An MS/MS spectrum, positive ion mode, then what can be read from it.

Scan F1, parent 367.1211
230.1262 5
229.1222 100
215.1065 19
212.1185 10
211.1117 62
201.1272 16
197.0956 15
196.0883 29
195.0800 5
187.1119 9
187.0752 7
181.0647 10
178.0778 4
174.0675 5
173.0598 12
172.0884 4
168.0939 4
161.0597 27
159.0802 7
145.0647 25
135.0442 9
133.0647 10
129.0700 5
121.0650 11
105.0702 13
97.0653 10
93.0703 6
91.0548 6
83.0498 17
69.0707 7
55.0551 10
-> Small ions: 159.0802 C11H11O+, 121.0650 C8H9O+, 105.0702 C8H9+, 97.0653 C6H9O+, 93.0703 C7H9+, 91.0548 C7H7+, 83.0498 C5H7O+. Ranked ion formulas (unconfirmed): C18H23O6S+ 0.41; C21H20ClN2O2+ 0.33; C20H20N2O3P+ 0.15. CE 27.5.

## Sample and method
Source given for the study: Leonurus japonicus
Mass spectrometer: Q Exactive
Data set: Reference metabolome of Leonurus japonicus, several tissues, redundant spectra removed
